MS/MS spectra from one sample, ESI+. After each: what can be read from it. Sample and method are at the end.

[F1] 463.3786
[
	81.070;68 "C6H9+"
	89.059;76
	107.087;65
	124.085;99
	133.085;68
	139.074;83 "C8H11O2+"
	153.167;65
	155.101;128
	163.111;91 "C11H15O+"
	165.092;527
	166.096;70
	167.070;65 "C9H11O3+"
	172.090;89
	177.126;73 "C12H17O+"
	205.121;128 "C13H17O2+"
	216.110;78
	217.121;143 "C14H17O2+"
	221.144;70
	225.041;156
	227.183;76
	232.019;63
	233.157;73
	245.225;68 "C18H29+"
	267.151;68
	284.278;68
	305.237;73
	310.142;81
	313.310;91 "C20H41O2+"
	315.226;68
	317.240;81
	345.276;76 "C23H37O2+"
	391.328;73
	427.357;999 "C29H47O2+"
	428.357;185
	446.365;81
	447.684;68
]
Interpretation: Ion formula probably C29H51O4+. Estimated probability 0.84. Eluted at 447 s.

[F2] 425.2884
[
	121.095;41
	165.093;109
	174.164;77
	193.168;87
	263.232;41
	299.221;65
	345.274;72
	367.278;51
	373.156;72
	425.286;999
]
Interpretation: Ion formula probably C22H42NaO6+. A better scan would help confirm this. Eluted at 451 s.

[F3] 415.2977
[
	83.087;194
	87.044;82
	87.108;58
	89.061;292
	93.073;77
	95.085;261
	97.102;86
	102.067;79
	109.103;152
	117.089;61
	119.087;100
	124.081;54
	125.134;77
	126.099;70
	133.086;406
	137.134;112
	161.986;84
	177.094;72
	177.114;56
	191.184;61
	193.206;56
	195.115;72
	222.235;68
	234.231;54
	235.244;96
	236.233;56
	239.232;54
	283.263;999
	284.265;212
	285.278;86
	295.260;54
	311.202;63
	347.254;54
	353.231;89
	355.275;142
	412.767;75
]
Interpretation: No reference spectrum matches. No confident formula. Mass differences fit C2H4O2 to 355.275. By mass alone: 97.102 C7H13+, 95.085 C7H11+, 87.044 C4H7O2+. Eluted at 444 s.

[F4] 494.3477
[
	79.057;86
	89.059;220
	95.089;125
	124.079;111
	133.083;270
	134.090;67
	146.095;109
	153.112;89
	155.097;86
	175.091;58
	177.112;281
	184.075;67 "C12H10NO+"
	190.121;103
	221.141;120
	251.208;67
	255.230;284 "C16H31O2+"
	256.242;61
	265.254;70
	283.191;153 "C16H27O4+"
	283.249;97
	309.191;75
	309.280;999 "C20H37O2+"
	310.281;234
	311.298;70
	377.283;45 "C27H37O+"
	411.289;47 "C27H39O3+"
	450.312;56
	476.376;50
	491.407;61
	492.376;58
]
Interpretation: Ion formula probably C28H48NO6+. Estimated probability 0.51. Eluted at 447 s.

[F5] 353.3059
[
	75.025;87
	77.007;73
	78.006;93
	81.072;79
	83.086;81 "C6H11+"
	87.043;90 "C4H7O2+"
	89.059;73
	95.084;253
	97.088;79
	97.108;95
	101.041;135
	115.057;76
	121.107;104
	123.117;132 "C9H15+"
	137.131;104 "C10H17+"
	145.099;115
	153.130;180
	165.165;166
	179.177;73
	187.147;73 "C14H19+"
	194.198;70
	205.202;70
	235.237;98
	251.189;70
	261.219;87
	269.114;76
	291.224;84
	307.300;233 "C21H39O+"
	313.290;81
	331.307;550
	335.296;999 "C22H39O2+"
	335.832;90
	336.303;289
	338.306;87
	351.246;194
	351.303;70
]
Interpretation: Ion formula probably C22H41O3+. Estimated probability 0.90. Eluted at 445 s.
Ranked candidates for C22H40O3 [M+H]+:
- 9% 5-hexyl-4-hydroxy-2-undecyl-2,3-dihydropyran-6-one, CCCCCCCCCCCC1CC(O)=C(CCCCCC)C(=O)O1
- 6% CC(=O)OCCC(C)CCC1C(C)(O)CCC2C(C)(C)CCCC21C
- 4% Tornabeatin D, CCCCCCCCCCCCCCCC=C1CC(C)(CO)OC1=O
- 81% something else

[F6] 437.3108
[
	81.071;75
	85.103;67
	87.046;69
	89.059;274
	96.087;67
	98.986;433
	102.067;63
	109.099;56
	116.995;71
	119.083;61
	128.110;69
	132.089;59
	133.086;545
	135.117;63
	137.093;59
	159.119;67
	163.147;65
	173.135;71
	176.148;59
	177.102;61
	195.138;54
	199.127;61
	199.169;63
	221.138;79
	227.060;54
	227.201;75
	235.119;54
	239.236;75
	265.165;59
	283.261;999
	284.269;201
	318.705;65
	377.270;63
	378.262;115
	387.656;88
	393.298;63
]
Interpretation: Ion formula probably C22H45O8+. A better scan would help confirm this. Eluted at 444 s.

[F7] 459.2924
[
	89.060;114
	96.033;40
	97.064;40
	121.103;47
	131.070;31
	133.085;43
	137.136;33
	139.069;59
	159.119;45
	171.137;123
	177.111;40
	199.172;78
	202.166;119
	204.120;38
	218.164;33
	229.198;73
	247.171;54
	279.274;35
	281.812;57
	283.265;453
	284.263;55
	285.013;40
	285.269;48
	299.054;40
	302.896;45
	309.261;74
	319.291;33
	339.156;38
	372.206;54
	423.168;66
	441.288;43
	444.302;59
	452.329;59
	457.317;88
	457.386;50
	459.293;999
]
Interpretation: Ion formula probably C24H43O8+. A better scan would help confirm this. Eluted at 444 s.

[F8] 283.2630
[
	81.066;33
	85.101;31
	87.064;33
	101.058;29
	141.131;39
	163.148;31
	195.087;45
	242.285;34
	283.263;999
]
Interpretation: Ion formula probably C18H35O2+. Eluted at 448 s.

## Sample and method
Species: Homo sapiens
Instrument: maXis impact HD
Sample metadata: material: stool (fecal swab); extract: 90% ethanol-water; method: reverse-phase C18 LC-MS, maXis Impact HD qTOF
Dataset: American Gut Phase 1 - Metabolomics
MassIVE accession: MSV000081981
